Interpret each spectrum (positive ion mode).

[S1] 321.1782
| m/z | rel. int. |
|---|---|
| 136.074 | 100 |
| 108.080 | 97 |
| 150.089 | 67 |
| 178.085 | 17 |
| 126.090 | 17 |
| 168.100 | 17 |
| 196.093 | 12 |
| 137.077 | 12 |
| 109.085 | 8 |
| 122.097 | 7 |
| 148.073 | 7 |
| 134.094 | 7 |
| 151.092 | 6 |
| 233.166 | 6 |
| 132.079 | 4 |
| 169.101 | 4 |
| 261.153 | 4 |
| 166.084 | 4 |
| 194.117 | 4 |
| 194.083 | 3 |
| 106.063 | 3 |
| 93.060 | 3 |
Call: Ion C17H25N2O4+, likely [M+H]+ of C17H24N2O4; structure open. Eluted at 255 s.
Peak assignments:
- m/z 108.080 C7H10N+
- m/z 122.097 C8H12N+
- m/z 126.090 C7H12NO+
- m/z 132.079 C9H10N+
- m/z 136.074 C8H10NO+
- m/z 150.089 C9H12NO+
- m/z 168.100 C9H14NO2+
- m/z 178.085 C10H12NO2+
- m/z 233.166 C14H21N2O+ (loss of C3H4O3)

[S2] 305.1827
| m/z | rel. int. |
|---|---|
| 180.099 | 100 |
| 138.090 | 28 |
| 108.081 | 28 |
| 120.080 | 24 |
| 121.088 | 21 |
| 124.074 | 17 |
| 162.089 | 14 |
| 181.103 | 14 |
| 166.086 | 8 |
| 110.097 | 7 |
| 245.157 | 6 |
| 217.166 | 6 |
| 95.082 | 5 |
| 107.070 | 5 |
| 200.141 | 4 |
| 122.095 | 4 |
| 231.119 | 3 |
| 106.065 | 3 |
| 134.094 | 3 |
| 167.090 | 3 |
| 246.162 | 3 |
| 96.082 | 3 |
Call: Tentative composition C17H25N2O3+. Much of the strong signal is not assigned to this ion. Eluted at 242 s.

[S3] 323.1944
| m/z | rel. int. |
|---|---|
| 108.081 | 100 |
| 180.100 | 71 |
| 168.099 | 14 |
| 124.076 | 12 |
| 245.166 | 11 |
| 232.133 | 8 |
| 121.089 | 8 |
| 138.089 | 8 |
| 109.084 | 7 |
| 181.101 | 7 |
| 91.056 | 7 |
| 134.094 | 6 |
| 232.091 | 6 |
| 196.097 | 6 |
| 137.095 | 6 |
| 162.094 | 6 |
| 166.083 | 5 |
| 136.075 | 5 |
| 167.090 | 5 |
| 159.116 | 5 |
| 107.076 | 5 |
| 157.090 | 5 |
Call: Tentative composition C17H27N2O4+. Another ion of the same compound would help confirm this. Eluted at 239 s.
Peak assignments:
- m/z 108.081 C7H10N+
- m/z 124.076 C7H10NO+
- m/z 136.075 C8H10NO+
- m/z 137.095 C9H13O+
- m/z 159.116 C12H15+
- m/z 196.097 C10H14NO3+
- m/z 232.133 C14H18NO2+ (loss of C3H9NO2)

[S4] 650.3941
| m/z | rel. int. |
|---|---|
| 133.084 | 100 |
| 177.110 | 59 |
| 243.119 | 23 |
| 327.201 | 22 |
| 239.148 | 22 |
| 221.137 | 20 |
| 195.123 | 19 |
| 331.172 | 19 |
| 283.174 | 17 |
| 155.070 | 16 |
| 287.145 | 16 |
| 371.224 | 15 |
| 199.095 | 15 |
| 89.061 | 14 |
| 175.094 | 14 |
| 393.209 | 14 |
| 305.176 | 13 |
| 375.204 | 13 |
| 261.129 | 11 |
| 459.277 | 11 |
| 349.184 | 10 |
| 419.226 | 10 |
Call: Tentative composition C28H60NO15+. A better scan would help confirm this. Eluted at 240 s.
Peak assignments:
- m/z 133.084 C6H13O3+
- m/z 155.070 C8H11O3+
- m/z 177.110 C8H17O4+
- m/z 195.123 C8H19O5+
- m/z 199.095 C10H15O4+
- m/z 221.137 C10H21O5+
- m/z 239.148 C10H23O6+
- m/z 261.129 C19H17O+
- m/z 283.174 C12H27O7+
- m/z 327.201 C14H31O8+
- m/z 331.172 C16H27O7+
- m/z 349.184 C16H29O8+
- m/z 371.224 C16H35O9+
- m/z 459.277 C20H43O11+
Ranked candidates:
- COC(=O)CCOCCOCCOCCOCCOCCOCCOCCOCCOCCOCCOCCOCCO as [M+NH4]+: 25%
- NOCCOCCOCCOCCOCCOCCOCCOCCOCCOCCOCCOCCOCCOCCO as [M+H]+: 12%
- CC(=O)OCCOCCOCCOCCOCCOCCOCCOCCOCCOCCOCCOCCOCCO as [M+NH4]+: 4%
- other: 59%

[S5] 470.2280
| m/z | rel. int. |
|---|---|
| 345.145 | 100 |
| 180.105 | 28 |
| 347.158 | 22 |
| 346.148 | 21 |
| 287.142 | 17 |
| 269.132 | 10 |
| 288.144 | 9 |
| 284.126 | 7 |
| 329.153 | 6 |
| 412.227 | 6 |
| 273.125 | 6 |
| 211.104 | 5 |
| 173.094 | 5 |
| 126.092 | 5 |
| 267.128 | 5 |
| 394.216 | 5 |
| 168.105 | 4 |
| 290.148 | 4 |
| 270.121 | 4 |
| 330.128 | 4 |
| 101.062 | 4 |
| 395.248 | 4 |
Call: Tentative composition C25H32N3O6+. Eluted at 277 s.
Peak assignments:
- m/z 126.092 C7H12NO+
- m/z 173.094 C12H13O+
- m/z 270.121 C15H16N3O2+
- m/z 284.126 C17H18NO3+
- m/z 287.142 C21H19O+
- m/z 290.148 C15H20N3O3+
- m/z 329.153 C23H21O2+
- m/z 347.158 C18H23N2O5+

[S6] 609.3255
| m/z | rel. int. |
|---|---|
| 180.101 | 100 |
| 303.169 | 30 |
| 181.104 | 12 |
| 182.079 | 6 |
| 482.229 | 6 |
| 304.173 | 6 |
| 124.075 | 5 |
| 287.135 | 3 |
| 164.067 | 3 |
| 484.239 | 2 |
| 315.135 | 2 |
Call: Ion C33H45N4O7+, likely [M+H]+ of C33H44N4O7; structure open. Eluted at 282 s.
Peak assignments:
- m/z 124.075 C7H10NO+
- m/z 303.169 C17H23N2O3+
Ranked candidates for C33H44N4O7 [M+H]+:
- CCC1=C(C)C(Cc2[nH]c(Cc3[nH]c(CC4NC(=O)C(C)=C4CCO)c(C)c3CCC(=O)O)c(CCC(=O)O)c2C)NC1=O: 30%
- CC=C1C(=O)NC(Cc2[nH]c(Cc3[nH]c(=CC4NC(=O)C(C)C4CC)c(=CO)c3CCC(=O)O)c(CCC(=O)O)c2C)C1C: 4%
- CCC1C(=O)NC(Cc2[nH]c(Cc3[nH]c(C=C4NC(=O)C(C)C4CC)c(C)c3CCC(=O)O)c(CCC(=O)O)c2C)C1=CO: 4%
- other: 62%

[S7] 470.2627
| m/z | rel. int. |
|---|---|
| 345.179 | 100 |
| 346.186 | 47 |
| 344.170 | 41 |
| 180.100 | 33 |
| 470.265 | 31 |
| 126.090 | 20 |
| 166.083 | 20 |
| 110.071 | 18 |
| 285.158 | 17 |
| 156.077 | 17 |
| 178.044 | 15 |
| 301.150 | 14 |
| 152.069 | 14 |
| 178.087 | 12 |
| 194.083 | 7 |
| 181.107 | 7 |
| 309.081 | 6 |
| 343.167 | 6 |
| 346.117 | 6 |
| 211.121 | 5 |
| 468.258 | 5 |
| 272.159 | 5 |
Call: Tentative composition C26H36N3O5+. A better scan would help confirm this. Eluted at 255 s.
Peak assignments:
- m/z 110.071 C5H8N3+
- m/z 126.090 C7H12NO+
- m/z 152.069 C8H10NO2+
- m/z 156.077 C6H10N3O2+
- m/z 178.044 C4H8N3O5+
- m/z 181.107 C7H17O5+
- m/z 211.121 C14H15N2+
- m/z 272.159 C12H22N3O4+
- m/z 285.158 C17H21N2O2+
- m/z 345.179 C19H25N2O4+

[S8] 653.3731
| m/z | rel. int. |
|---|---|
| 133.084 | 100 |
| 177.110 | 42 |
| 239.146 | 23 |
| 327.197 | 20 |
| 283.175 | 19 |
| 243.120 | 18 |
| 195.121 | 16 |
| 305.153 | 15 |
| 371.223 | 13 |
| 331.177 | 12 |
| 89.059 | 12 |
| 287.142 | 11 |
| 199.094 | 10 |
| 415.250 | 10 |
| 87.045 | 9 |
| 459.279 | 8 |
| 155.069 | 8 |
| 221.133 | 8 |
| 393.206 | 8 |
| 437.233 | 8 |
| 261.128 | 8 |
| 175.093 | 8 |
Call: Low-mass fragments fit 89.059 C4H9O2+, 87.045 C4H7O2+. Eluted at 241 s.

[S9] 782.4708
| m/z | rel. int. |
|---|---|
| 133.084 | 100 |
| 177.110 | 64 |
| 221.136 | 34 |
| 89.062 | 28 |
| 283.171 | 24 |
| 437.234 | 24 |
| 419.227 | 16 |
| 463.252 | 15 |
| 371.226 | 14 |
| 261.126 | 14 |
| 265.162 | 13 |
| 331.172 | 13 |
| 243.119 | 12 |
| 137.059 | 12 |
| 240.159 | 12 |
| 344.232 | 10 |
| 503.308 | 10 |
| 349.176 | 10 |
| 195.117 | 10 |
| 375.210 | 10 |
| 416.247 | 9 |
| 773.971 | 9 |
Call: Tentative composition C34H72NO18+. Eluted at 248 s.
Peak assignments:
- m/z 137.059 C8H9O2+
- m/z 177.110 C8H17O4+
- m/z 195.117 C15H15+
- m/z 221.136 C10H21O5+
- m/z 240.159 C13H22NO3+
- m/z 261.126 C19H17O+
- m/z 265.162 C12H25O6+
- m/z 331.172 C16H27O7+
- m/z 349.176 C23H25O3+
- m/z 371.226 C16H35O9+
- m/z 375.210 C29H27+
- m/z 416.247 C17H38NO10+
- m/z 419.227 C20H35O9+
- m/z 503.308 C22H47O12+
Ranked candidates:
- NOCCOCCOCCOCCOCCOCCOCCOCCOCCOCCOCCOCCOCCOCCOCCOCCOCCO as [M+H]+: 21%
- CC(=O)OCCOCCOCCOCCOCCOCCOCCOCCOCCOCCOCCOCCOCCOCCOCCOCCO as [M+NH4]+: 3%
- other: 76%

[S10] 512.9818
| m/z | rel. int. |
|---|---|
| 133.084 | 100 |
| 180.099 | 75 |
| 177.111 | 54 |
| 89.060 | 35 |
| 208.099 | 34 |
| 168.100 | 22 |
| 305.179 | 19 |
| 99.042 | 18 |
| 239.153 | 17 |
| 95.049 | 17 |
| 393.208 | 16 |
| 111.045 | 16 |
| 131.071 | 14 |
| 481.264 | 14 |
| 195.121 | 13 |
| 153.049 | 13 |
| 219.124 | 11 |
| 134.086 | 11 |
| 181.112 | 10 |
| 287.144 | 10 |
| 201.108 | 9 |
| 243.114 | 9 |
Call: Low-mass fragments fit 89.060 C4H9O2+. Eluted at 248 s.

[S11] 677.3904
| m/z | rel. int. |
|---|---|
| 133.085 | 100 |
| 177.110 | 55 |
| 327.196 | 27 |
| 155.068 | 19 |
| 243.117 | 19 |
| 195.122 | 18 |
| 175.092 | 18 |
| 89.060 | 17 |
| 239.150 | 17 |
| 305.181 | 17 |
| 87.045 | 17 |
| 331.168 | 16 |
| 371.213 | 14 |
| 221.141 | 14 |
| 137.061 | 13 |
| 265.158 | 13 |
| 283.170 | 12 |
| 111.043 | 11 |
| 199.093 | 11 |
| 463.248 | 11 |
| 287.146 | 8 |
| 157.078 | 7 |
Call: Tentative composition C32H53N8O8+. This spectrum alone may not be enough to confirm it. Eluted at 243 s.
Peak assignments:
- m/z 87.045 C4H7O2+
- m/z 111.043 C6H7O2+
- m/z 265.158 C19H21O+

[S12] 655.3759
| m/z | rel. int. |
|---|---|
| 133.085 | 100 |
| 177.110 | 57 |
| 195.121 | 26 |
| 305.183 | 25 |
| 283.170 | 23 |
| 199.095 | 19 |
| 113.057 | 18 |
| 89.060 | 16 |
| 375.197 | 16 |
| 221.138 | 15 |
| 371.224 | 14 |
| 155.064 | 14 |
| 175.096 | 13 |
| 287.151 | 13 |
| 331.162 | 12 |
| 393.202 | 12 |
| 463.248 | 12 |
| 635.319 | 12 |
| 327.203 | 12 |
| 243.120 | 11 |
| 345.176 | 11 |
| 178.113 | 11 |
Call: Low-mass fragments fit 89.060 C4H9O2+. Eluted at 242 s.

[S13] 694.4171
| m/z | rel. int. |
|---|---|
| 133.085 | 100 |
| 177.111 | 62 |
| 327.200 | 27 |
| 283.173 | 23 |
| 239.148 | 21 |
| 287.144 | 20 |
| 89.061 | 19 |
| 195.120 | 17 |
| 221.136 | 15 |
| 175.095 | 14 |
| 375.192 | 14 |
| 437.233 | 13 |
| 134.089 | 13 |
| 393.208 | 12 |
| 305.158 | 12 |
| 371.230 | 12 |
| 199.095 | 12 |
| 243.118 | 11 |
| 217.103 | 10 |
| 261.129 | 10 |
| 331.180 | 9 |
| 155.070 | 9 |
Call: Low-mass fragments fit 89.061 C4H9O2+. Eluted at 242 s.

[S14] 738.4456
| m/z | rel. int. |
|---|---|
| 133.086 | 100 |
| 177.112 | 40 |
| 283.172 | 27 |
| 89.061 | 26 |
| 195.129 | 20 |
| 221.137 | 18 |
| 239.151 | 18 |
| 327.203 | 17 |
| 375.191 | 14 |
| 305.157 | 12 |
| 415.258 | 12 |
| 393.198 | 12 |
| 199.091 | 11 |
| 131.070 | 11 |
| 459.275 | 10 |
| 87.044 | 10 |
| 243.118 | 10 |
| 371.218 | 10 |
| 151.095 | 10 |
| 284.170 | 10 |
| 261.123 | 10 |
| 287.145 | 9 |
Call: Low-mass fragments fit 89.061 C4H9O2+, 87.044 C4H7O2+. Eluted at 246 s.

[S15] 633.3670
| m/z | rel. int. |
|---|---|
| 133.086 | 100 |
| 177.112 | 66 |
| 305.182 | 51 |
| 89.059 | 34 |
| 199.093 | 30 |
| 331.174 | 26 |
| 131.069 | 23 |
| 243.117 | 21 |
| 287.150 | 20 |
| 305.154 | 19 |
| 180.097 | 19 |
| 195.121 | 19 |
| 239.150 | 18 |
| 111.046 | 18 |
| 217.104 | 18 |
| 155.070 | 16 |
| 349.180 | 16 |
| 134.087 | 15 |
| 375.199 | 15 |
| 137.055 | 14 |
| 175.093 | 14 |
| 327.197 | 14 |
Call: Low-mass fragments fit 89.059 C4H9O2+. Eluted at 240 s.

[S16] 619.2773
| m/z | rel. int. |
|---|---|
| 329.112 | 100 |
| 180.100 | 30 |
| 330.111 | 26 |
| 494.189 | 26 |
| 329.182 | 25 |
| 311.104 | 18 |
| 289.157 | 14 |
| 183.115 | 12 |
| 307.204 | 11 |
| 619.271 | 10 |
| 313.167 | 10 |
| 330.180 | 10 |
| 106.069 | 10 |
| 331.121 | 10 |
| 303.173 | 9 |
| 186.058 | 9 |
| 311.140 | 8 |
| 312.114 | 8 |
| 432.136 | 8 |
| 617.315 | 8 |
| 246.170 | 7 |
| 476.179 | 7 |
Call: Ion C33H39N4O8+, likely [M+H]+ of C33H38N4O8; structure open. A better scan would help confirm this. Eluted at 279 s.
Peak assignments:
- m/z 183.115 C14H15+
- m/z 246.170 C12H24NO4+
- m/z 289.157 C21H21O+
- m/z 303.173 C22H23O+
- m/z 307.204 C22H27O+
- m/z 312.114 C20H14N3O+
- m/z 329.112 C17H17N2O5+
- m/z 329.182 C14H25N4O5+
- m/z 330.111 C21H16NO3+
- m/z 330.180 C18H24N3O3+
- m/z 432.136 C20H22N3O8+
- m/z 476.179 C26H26N3O6+
- m/z 494.189 C26H28N3O7+
- m/z 619.271 precursor

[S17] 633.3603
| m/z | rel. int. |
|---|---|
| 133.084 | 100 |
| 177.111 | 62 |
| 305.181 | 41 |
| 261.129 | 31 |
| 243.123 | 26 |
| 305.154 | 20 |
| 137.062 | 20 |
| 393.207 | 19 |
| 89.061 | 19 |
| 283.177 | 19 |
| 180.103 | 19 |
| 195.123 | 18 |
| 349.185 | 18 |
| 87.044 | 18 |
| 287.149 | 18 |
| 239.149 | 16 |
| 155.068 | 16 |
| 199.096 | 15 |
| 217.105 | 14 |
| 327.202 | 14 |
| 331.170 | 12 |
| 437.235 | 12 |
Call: Tentative composition C29H50N6NaO8+. Another ion of the same compound would help confirm this. Eluted at 239 s.
Peak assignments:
- m/z 87.044 C4H7O2+

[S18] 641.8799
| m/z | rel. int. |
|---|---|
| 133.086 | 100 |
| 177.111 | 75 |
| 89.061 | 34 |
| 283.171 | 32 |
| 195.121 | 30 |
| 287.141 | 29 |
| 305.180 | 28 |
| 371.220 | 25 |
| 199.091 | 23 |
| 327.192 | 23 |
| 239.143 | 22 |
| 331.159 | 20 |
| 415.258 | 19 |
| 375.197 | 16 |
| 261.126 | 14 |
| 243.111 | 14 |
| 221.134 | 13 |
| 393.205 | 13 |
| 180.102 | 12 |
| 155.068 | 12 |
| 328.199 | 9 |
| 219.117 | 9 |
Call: Low-mass fragments fit 89.061 C4H9O2+. Eluted at 239 s.

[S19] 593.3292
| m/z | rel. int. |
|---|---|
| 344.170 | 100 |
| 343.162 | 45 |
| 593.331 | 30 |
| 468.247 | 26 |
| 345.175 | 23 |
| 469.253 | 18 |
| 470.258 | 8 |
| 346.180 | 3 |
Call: Ion C33H45N4O6+, likely [M+H]+ of C33H44N4O6; structure open. Eluted at 265 s.
Peak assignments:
- m/z 468.247 C26H34N3O5+
- m/z 469.253 C28H37O6+
- m/z 593.331 precursor
Ranked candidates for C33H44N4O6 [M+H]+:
- CCC1=C(C)C(=O)NC1CC1=NC(=Cc2[nH]c(CC3NC(=O)C(CC)C3C)c(C)c2CCC(=O)O)C(CCC(=O)O)=C1C (in silico): 12%
- CCC=C(C)C(Cc1[nH]c(C=C2N=C(CC3NC(=O)C(C)=C3CC)C(C)=C2CCC(=O)O)c(CCC(=O)O)c1C)NC=O: 4%
- other: 84%

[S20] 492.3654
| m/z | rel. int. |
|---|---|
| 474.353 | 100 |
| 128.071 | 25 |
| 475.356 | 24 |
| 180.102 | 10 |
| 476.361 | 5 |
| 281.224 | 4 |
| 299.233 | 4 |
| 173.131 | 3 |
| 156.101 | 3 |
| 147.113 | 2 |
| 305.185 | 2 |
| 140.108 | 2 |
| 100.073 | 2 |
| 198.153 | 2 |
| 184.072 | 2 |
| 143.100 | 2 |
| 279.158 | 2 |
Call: Ion C29H50NO5+, likely [M+H]+ of C29H49NO5; structure open. Likely class: Steroids and steroid derivatives. Eluted at 252 s.
Peak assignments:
- m/z 128.071 C6H10NO2+
- m/z 474.353 C29H48NO4+ (loss of H2O)

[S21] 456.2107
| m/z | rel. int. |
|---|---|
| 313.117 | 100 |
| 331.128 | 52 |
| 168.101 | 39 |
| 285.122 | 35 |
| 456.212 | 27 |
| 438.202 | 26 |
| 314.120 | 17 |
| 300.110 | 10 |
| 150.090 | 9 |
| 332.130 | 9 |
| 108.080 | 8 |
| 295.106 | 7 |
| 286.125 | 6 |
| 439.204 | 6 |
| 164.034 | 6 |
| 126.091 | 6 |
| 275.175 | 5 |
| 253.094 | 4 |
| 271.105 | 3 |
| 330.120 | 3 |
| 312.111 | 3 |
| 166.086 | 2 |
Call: Ion C24H30N3O6+, likely [M+H]+ of C24H29N3O6; structure open. Eluted at 251 s.
Peak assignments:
- m/z 108.080 C7H10N+
- m/z 126.091 C7H12NO+
- m/z 150.090 C9H12NO+
- m/z 164.034 C8H6NO3+
- m/z 168.101 C9H14NO2+
- m/z 275.175 C16H23N2O2+
- m/z 285.122 C16H17N2O3+
- m/z 295.106 C17H15N2O3+
- m/z 313.117 C17H17N2O4+
- m/z 331.128 C17H19N2O5+
- m/z 438.202 C24H28N3O5+ (loss of H2O)
- m/z 456.212 precursor

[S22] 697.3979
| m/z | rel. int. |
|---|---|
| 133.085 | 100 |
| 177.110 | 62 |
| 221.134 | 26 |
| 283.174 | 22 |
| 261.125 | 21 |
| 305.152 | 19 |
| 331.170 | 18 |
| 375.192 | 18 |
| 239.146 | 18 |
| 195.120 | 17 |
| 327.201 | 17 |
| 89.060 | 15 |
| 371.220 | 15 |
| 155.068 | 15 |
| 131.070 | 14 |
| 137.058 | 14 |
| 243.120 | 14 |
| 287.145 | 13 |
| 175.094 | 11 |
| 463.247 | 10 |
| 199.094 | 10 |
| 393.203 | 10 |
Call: Tentative composition C33H61O15+. A better scan would help confirm this. Eluted at 243 s.
Peak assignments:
- m/z 89.060 C4H9O2+
- m/z 131.070 C6H11O3+
- m/z 133.085 C6H13O3+
- m/z 199.094 C10H15O4+
- m/z 261.125 C19H17O+
- m/z 283.174 C12H27O7+
- m/z 305.152 C21H21O2+
- m/z 327.201 C14H31O8+
- m/z 331.170 C23H23O2+
- m/z 371.220 C23H31O4+
- m/z 375.192 C25H27O3+

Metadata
Organisms in the study include: Homo sapiens, Bacteria
Instrument: Orbitrap Fusion
Preparation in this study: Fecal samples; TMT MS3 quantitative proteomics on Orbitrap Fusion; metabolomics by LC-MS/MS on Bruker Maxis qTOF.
Project: UC Severity Multiomics MSV000082094
